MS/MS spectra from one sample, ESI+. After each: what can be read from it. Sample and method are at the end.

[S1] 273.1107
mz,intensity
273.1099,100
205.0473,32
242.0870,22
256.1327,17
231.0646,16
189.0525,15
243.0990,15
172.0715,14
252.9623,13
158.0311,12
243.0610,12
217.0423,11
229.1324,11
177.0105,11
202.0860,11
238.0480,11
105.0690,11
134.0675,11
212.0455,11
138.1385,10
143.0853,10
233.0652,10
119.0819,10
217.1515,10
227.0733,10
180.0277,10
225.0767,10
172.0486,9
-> C16H17O4+; most likely C16H16O4 as [M+H]+. No structure assigned. RT = 241 s

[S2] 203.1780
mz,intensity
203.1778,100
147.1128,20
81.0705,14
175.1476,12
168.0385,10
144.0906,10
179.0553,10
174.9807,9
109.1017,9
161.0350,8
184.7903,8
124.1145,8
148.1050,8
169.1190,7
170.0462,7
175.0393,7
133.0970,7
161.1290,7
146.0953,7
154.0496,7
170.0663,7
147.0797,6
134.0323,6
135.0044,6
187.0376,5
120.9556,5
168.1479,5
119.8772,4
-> Composition C15H23+; not identified further. This scan alone may not settle the call. RT = 243 s

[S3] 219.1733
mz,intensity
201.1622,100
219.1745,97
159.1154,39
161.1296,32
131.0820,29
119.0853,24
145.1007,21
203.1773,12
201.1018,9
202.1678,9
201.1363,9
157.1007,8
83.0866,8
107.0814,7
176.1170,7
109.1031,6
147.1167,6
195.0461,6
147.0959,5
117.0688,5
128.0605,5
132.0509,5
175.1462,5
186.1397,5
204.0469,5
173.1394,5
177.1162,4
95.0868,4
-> Precursor loses H2O to 201.1622. Fragments with one fitting formula: 159.1154 C12H15+, 145.1007 C11H13+, 119.0853 C9H11+. RT = 249 s

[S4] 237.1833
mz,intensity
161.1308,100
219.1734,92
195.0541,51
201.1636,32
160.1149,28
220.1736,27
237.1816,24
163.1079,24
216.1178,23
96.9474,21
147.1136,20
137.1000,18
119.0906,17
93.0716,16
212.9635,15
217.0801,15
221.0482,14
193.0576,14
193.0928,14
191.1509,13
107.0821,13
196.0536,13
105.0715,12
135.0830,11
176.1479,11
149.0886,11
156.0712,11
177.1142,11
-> Composition C15H25O2+; not identified further. Some main peaks are unassigned, so the spectrum may be mixed. RT = 249 s

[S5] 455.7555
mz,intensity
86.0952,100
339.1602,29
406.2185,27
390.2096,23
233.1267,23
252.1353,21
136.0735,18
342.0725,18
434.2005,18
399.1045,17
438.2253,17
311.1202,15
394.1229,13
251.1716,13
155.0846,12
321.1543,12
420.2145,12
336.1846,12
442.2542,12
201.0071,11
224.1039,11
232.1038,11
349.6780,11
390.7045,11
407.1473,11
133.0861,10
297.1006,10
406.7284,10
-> Fragments with one fitting formula: 155.0846 C12H11+, 86.0952 C5H12N+. Possible markers: 86.0952 (leucine or isoleucine immonium). RT = 253 s

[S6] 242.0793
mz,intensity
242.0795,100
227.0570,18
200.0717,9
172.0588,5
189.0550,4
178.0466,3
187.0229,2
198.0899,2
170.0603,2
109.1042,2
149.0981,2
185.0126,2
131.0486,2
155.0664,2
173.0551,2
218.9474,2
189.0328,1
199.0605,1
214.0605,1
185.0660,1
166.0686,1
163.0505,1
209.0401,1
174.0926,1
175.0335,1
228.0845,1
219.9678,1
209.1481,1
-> Ion formula probably C14H12NO3+. RT = 253 s

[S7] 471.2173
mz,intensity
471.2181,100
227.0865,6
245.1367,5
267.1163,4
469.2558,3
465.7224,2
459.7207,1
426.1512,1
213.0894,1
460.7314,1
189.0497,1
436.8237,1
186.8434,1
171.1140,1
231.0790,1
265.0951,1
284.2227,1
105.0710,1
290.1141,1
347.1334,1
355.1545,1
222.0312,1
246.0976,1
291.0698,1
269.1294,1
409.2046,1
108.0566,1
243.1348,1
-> C21H36NaO10+; most likely C21H36O10 as [M+Na]+. No structure assigned. This scan alone may not settle the call. RT = 253 s.
Annotated peaks: m/z 108.0566 C7H8O+•; m/z 189.0497 C9H10NaO3+; m/z 213.0894 C14H13O2+; m/z 227.0865 C9H16NaO5+; m/z 231.0790 C17H11O+; m/z 245.1367 C12H21O5+; m/z 267.1163 C12H20NaO5+; m/z 291.0698 C11H15O9+ (loss of C10H21NaO); m/z 355.1545 C14H27O10+ (loss of C7H9Na); m/z 409.2046 C18H33O10+ (loss of C3H3Na); m/z 471.2181 C21H36NaO10+ (precursor)

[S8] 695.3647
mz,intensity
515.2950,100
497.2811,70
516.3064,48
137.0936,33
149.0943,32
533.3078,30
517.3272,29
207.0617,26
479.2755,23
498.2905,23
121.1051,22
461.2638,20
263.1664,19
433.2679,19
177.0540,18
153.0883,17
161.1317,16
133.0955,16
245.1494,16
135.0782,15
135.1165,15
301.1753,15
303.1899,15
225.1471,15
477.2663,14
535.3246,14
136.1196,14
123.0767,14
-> Fragments with one fitting formula: 161.1317 C12H17+, 135.1165 C10H15+, 133.0955 C5H13N2O2+. RT = 253 s

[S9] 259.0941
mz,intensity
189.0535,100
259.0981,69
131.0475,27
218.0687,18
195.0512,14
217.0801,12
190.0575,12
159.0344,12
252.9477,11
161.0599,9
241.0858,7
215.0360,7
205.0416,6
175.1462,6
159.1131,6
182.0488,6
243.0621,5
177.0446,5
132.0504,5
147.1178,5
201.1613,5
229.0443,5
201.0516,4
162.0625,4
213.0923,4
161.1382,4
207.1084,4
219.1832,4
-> Candidate ion formulas, none certain: C15H15O4+, score 0.57. The first would be C15H14O4 as [M+H]+. Assuming C15H15O4+: assigned ions: 243.0621 C14H11O4+, 201.0516 C12H9O3+, 189.0535 C11H9O3+, 131.0475 C9H7O+. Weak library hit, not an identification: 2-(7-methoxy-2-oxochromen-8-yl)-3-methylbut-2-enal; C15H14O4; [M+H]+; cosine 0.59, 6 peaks. RT = 257 s

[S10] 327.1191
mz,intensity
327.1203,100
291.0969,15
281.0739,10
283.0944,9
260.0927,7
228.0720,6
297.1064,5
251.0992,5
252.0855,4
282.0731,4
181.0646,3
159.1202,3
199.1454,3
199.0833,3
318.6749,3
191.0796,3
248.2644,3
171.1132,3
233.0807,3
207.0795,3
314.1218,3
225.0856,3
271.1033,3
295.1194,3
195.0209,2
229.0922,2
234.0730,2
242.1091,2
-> Precursor loses 2 H2O to 291.0969. RT = 258 s

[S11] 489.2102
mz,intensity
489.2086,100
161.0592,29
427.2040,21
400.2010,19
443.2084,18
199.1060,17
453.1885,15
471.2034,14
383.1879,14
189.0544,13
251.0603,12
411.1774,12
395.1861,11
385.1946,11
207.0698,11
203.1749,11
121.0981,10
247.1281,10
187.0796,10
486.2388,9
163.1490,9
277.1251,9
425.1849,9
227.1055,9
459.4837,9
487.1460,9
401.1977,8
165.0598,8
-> Ion formula probably C26H33O9+. This scan alone may not settle the call. RT = 260 s

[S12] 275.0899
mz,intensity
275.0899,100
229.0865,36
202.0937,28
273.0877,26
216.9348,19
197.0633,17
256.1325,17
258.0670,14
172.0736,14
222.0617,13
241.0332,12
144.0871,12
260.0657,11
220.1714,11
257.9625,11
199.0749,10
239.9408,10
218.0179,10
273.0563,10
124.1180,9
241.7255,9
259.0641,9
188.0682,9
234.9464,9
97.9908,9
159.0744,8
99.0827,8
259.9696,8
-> Composition C15H15O5+; not identified further. This scan alone may not settle the call. RT = 260 s

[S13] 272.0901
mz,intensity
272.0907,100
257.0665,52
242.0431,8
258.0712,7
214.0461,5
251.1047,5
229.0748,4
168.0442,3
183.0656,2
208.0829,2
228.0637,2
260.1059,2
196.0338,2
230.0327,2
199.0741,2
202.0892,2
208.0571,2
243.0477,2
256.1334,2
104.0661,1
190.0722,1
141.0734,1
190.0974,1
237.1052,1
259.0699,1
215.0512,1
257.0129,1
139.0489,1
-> Ion formula probably C15H14NO4+. This scan alone may not settle the call. RT = 261 s.
Annotated peaks: m/z 228.0637 C13H10NO3+ (loss of C2H4O); m/z 242.0431 C13H8NO4+ (loss of C2H6); m/z 257.0665 C14H11NO4+•; m/z 272.0907 C15H14NO4+ (precursor)

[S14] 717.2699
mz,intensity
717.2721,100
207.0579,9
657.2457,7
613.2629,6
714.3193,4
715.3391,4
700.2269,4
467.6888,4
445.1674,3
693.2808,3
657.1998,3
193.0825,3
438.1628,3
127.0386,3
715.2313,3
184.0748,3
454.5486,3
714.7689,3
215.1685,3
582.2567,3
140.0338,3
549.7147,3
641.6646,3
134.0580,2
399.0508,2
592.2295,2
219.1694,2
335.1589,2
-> Precursor loses C2H4O2 to 657.2457. Fragments with one fitting formula: 140.0338 C6H6NO3+, 127.0386 C6H7O3+. RT = 261 s

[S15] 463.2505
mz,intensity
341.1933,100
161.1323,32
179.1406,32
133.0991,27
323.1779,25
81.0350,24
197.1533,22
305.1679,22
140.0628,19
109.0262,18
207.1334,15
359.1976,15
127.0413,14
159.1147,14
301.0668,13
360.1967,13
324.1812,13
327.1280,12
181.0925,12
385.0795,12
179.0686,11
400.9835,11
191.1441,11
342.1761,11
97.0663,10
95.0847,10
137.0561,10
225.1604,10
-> Fragments with one fitting formula: 159.1147 C12H15+, 133.0991 C10H13+, 95.0847 C7H11+. RT = 261 s

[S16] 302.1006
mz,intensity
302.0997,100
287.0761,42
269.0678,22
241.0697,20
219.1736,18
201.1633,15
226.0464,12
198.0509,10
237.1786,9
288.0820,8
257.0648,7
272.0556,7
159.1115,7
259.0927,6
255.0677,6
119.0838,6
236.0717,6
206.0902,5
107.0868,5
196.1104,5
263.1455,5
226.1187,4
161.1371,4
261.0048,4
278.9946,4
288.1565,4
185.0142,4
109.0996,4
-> C16H16NO5+; most likely C16H15NO5 as [M+H]+. No structure assigned. RT = 263 s

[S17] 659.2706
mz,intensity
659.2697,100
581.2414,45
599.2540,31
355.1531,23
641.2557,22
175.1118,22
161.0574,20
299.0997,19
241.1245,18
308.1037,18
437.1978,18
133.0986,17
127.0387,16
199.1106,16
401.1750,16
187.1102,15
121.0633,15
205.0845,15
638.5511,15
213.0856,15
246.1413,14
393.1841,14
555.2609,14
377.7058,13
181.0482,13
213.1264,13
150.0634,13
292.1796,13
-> Precursor loses H2O to 641.2557. Fragments with one fitting formula: 127.0387 C6H7O3+. RT = 264 s

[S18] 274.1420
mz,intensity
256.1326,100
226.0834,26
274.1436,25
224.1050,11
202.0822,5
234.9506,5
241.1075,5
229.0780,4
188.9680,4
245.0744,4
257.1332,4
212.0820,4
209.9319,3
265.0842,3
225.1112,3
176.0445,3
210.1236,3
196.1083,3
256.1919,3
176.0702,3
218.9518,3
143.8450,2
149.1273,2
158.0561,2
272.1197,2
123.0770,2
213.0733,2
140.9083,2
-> Composition C16H20NO3+; not identified further. This scan alone may not settle the call. RT = 268 s

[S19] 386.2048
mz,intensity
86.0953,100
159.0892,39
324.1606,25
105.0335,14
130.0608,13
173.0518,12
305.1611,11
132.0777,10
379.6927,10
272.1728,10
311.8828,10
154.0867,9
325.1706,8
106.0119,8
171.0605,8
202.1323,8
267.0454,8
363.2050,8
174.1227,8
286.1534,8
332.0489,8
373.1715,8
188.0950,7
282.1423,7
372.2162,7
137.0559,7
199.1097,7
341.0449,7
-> Ion formula probably C21H28N3O4+. RT = 270 s.
Annotated peaks: m/z 86.0953 C5H12N+; m/z 105.0335 C7H5O+; m/z 106.0119 C2H4NO4+; m/z 159.0892 C10H11N2+; m/z 174.1227 C7H16N3O2+; m/z 199.1097 C14H15O+ (loss of C7H13N3O3); m/z 202.1323 C12H16N3+ (loss of C9H12O4); m/z 272.1728 C16H22N3O+ (loss of C5H6O3); m/z 282.1423 C13H20N3O4+ (loss of C8H8); m/z 305.1611 C20H21N2O+ (loss of CH7NO3)

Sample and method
Sample origin: Citrus sinensis
MS platform: maXis 4G
Preparation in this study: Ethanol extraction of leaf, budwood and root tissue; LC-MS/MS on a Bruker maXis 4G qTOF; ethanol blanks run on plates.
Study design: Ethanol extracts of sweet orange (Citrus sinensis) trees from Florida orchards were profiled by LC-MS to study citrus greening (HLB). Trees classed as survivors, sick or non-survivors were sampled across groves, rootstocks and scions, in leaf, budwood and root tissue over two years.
Disease rating: 3
Genotype: rootstock Sour Orange
Material: Leaf
Setting: orchard grove
Health: Sick
Extract: ethanol
Strain: Parson Brown scion
Title: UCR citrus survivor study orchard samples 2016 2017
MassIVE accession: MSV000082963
